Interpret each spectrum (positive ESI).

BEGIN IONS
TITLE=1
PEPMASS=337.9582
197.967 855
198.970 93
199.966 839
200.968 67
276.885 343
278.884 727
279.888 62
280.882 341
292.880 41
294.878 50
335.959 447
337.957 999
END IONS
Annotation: Reads as inorganic or metal-containing ion. RT = 123 s

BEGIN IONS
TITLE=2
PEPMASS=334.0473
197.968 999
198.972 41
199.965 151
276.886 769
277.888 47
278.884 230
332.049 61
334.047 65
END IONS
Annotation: Reads as inorganic or metal-containing ion. RT = 150 s

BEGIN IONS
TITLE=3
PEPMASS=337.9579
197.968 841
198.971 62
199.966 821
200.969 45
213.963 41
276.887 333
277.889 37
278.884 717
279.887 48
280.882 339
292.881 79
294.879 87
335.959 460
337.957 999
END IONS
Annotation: Reads as inorganic or metal-containing ion. RT = 156 s

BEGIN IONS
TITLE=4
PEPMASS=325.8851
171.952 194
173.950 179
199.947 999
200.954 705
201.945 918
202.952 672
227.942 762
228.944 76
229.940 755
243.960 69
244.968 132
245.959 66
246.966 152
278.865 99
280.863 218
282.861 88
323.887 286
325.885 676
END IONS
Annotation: Reads as inorganic or metal-containing ion. RT = 192 s

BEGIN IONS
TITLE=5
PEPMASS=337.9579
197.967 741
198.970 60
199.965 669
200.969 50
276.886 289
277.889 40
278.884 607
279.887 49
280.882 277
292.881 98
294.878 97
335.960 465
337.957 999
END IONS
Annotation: Reads as inorganic or metal-containing ion. RT = 192 s

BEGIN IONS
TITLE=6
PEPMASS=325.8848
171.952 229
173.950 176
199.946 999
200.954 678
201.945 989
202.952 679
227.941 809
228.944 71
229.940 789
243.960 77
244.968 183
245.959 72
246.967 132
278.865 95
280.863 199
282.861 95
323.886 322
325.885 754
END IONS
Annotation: Reads as inorganic or metal-containing ion. RT = 244 s

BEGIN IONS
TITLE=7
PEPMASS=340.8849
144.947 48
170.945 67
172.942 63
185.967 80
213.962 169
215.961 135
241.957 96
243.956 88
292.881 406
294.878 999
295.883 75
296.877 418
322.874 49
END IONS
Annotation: Reads as inorganic or metal-containing ion. RT = 256 s

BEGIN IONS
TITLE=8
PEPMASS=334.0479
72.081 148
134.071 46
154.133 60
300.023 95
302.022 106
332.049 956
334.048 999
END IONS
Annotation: Losses from the precursor: CH4O to 302.022. Low-mass fragments fit 72.081 C4H10N+. RT = 260 s

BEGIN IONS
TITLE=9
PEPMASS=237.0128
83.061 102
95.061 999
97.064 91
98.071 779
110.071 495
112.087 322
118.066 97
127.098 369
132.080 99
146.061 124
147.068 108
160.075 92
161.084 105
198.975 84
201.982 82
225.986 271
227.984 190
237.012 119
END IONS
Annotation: Unassigned. RT = 264 s

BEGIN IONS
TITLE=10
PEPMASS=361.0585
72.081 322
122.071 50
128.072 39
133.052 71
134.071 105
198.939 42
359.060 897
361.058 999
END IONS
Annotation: Low-mass fragments fit 134.071 C7H8N3+, 122.071 C6H8N3+, 72.081 C4H10N+. RT = 275 s

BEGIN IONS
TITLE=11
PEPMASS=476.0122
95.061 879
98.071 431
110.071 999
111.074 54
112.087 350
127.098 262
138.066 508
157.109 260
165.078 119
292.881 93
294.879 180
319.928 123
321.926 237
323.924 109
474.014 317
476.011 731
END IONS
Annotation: Low-mass fragments fit 157.109 C6H13N4O+, 138.066 C6H8N3O+, 127.098 C5H11N4+, 112.087 C5H10N3+, 110.071 C5H8N3+, 98.071 C4H8N3+, 95.061 C5H7N2+. Commonly read as 110.071 (histidine immonium), though other structures fit. RT = 275 s

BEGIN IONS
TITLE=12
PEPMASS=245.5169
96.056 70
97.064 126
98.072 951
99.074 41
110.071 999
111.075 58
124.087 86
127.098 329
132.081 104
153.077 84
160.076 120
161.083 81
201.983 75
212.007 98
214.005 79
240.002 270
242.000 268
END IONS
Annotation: Unknown. RT = 278 s

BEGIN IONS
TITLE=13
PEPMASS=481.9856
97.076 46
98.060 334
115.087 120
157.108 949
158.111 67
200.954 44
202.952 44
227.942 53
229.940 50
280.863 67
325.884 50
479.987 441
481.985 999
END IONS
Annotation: Low-mass fragments fit 157.108 C6H13N4O+, 115.087 C5H11N2O+, 98.060 C5H8NO+. RT = 280 s

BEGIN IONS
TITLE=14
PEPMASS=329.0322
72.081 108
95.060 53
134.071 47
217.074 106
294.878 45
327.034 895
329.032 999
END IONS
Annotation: Low-mass fragments fit 95.060 C5H7N2+, 72.081 C4H10N+. RT = 281 s

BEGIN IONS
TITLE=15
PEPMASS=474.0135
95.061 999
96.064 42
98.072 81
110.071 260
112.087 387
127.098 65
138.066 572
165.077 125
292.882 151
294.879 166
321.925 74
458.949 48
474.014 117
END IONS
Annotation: Low-mass fragments fit 138.066 C6H8N3O+, 127.098 C5H11N4+, 112.087 C5H10N3+, 110.071 C5H8N3+, 95.061 C5H7N2+. Commonly read as 110.071 (histidine immonium), though other structures fit. RT = 281 s

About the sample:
Sample origin: Aplysina (sponge)
Study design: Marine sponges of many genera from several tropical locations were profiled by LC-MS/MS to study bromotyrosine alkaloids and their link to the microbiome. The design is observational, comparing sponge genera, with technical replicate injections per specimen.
This injection: extract: dichloromethane-methanol (1:1); setting: Florida Keys; method: C18 reversed phase, positive ESI, Bruker ImpactII Qq-TOF; material: frozen sponge tissue
Dataset: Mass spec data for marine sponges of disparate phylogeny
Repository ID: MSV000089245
